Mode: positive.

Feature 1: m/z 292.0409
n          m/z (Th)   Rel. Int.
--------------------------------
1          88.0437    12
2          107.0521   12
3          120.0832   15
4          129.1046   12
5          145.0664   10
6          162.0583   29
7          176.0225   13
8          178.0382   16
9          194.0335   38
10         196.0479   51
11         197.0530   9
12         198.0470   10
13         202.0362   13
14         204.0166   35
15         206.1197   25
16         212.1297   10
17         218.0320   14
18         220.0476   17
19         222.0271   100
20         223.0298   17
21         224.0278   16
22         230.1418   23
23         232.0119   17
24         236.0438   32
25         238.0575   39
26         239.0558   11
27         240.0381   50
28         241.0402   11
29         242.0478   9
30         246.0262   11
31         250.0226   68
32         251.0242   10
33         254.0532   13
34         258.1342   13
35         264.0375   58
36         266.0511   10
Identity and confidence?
Reads as metal adduct ion. Confidence 0.63. Elutes at 42 s.

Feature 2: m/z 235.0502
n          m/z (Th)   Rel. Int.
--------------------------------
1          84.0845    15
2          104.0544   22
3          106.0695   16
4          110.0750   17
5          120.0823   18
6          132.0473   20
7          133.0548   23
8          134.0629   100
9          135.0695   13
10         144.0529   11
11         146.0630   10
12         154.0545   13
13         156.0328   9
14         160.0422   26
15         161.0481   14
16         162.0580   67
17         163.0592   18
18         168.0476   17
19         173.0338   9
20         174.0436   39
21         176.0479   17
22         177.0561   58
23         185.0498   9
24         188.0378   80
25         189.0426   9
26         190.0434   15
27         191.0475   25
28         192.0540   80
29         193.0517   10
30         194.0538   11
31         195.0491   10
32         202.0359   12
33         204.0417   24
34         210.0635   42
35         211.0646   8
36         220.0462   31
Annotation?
Unknown. Elutes at 42 s.

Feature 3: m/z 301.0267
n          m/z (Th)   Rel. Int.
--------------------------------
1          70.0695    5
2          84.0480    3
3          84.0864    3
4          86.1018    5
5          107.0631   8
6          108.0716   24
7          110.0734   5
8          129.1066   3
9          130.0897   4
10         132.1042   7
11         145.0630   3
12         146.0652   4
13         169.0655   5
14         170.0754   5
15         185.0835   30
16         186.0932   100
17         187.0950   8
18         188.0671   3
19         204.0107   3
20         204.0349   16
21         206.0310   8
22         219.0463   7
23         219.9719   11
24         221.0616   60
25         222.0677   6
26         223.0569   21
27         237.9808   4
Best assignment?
Mass differences fit HPO3 to 221.0616. Elutes at 82 s.

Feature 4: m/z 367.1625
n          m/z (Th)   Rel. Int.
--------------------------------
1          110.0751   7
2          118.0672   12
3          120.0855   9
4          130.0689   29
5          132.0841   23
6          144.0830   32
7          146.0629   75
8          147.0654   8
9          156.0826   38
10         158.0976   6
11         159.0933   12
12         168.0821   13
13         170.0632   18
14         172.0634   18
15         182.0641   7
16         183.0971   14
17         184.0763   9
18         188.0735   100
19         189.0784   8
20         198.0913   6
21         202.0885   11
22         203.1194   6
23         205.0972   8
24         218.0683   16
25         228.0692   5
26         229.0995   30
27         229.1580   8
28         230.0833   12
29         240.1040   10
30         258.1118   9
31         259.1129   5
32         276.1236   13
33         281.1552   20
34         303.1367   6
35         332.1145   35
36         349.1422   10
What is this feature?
No confident match or formula. Elutes at 94 s.

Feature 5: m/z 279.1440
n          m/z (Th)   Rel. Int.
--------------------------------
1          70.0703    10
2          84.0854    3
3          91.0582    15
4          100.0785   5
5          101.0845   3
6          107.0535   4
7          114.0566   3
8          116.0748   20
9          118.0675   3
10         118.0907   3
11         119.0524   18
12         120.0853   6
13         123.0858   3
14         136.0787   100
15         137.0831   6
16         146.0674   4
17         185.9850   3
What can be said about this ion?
Ion formula probably C12H23O7+. The call may need more than this one scan. Some main peaks are unassigned, so the spectrum may be mixed. Elutes at 97 s.

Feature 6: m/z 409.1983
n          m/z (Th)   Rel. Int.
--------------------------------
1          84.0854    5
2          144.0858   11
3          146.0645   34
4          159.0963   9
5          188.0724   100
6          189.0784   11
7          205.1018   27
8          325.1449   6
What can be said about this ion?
Unassigned. Elutes at 107 s.

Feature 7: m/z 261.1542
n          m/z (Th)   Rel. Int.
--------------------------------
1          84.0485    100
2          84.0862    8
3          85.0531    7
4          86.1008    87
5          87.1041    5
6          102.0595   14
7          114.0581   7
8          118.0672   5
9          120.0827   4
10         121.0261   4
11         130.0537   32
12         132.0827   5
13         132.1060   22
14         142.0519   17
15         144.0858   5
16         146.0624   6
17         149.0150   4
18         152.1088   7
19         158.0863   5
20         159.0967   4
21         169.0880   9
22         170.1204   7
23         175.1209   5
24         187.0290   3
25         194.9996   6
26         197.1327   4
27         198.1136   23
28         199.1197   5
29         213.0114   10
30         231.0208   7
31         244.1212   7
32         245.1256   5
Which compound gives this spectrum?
Ion formula probably C10H21N4O4+. The call may need more than this one scan. Some main peaks are unassigned, so the spectrum may be mixed. Elutes at 126 s.

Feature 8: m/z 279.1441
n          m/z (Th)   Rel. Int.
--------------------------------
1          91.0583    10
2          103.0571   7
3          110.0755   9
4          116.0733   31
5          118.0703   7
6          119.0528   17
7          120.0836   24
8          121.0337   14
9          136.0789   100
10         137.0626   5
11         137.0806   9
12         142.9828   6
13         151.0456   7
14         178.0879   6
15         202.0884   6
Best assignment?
Ion formula probably C12H23O7+. The call may need more than this one scan. Some main peaks are unassigned, so the spectrum may be mixed. Elutes at 128 s.

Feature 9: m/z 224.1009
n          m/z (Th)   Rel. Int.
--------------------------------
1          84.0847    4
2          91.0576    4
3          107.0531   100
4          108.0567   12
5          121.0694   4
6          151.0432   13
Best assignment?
Unassigned. Elutes at 138 s.

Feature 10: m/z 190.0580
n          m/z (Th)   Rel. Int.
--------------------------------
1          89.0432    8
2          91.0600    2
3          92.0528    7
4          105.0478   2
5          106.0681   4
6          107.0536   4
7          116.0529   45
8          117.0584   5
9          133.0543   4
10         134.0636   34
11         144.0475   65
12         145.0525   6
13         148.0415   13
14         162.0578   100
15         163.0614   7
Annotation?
Reads as aluminium adduct ion (AlC10H11O2+). Confidence 0.58. Elutes at 160 s.

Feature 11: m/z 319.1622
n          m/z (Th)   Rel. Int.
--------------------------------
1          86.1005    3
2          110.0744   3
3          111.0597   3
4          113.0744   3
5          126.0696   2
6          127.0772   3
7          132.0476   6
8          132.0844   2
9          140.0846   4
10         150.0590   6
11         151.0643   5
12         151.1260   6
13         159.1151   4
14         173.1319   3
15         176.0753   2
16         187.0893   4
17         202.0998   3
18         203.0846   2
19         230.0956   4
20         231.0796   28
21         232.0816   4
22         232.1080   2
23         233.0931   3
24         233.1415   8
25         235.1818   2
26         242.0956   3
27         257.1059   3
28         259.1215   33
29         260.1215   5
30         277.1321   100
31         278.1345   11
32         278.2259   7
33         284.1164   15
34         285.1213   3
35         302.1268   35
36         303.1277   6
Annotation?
Reads as metal adduct ion. Confidence 0.55. Elutes at 172 s.

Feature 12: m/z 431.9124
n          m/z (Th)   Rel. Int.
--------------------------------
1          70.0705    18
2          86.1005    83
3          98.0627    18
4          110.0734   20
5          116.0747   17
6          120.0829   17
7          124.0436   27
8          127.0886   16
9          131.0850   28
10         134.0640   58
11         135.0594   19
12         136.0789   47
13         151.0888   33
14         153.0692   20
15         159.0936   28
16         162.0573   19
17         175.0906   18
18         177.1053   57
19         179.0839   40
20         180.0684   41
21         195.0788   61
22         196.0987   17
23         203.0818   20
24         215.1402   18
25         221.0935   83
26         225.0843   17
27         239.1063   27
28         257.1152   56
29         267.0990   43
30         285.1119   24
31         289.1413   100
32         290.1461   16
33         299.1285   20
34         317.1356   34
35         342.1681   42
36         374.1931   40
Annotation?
Unknown. Elutes at 181 s.

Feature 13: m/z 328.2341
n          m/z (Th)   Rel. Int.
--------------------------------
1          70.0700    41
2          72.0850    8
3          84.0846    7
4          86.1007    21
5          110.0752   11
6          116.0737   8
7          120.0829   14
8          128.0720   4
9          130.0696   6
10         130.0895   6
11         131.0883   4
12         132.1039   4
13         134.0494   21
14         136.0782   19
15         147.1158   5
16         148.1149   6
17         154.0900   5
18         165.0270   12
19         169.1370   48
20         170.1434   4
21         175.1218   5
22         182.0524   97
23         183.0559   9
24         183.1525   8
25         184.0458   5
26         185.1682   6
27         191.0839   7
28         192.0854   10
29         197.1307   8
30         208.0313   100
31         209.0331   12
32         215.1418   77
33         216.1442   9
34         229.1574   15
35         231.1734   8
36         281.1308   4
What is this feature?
Ion formula probably C14H34NO7+. The call may need more than this one scan. Some main peaks are unassigned, so the spectrum may be mixed. Elutes at 188 s.

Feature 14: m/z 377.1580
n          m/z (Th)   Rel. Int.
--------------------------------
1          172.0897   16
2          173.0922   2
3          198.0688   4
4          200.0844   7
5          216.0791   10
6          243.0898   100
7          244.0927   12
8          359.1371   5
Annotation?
Candidate ion formulas, none certain: C15H25N2O9+ (81% of fragment height). Elutes at 189 s.

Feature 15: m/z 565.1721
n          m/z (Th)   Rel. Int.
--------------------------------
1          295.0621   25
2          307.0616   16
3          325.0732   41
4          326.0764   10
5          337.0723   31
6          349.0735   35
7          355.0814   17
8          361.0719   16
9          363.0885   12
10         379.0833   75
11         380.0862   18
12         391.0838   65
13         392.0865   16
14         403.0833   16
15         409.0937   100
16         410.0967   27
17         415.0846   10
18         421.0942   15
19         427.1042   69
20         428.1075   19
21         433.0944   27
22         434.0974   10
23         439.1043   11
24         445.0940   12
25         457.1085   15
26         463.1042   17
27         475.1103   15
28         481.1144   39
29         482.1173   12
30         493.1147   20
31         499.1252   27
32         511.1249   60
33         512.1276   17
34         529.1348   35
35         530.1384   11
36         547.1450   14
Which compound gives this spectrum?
Candidate ion formulas, none certain: C28H30NaO11+ (95% of fragment height). Elutes at 201 s.

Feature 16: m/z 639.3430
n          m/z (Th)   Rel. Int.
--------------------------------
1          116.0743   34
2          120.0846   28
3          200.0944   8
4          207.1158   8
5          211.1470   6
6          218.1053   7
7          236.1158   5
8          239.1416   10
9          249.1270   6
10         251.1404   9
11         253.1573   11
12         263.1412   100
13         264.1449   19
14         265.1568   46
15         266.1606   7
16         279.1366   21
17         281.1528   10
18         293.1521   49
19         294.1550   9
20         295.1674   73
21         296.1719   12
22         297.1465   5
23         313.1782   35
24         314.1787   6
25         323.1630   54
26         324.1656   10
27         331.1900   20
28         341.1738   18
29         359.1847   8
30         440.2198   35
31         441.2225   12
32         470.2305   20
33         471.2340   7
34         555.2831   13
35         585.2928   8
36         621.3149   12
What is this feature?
Candidate ion formulas, none certain: C31H51N4O8S+ (94% of fragment height). Elutes at 212 s.

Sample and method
Organism: Mus musculus
Instrument: impact
Preparation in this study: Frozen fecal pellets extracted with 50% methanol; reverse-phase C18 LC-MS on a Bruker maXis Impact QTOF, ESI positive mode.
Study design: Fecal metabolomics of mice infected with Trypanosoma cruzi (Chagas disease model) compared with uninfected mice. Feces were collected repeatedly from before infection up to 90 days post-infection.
Run details: health: healthy; time: day 10 post-infection; method: LC-MS C18 positive ESI, maXis Impact; latitude and longitude as deposited: 32.84 N, 117.26 W; treatment: uninfected control; infection phase: post; material: feces; extract: 50% methanol
Accession: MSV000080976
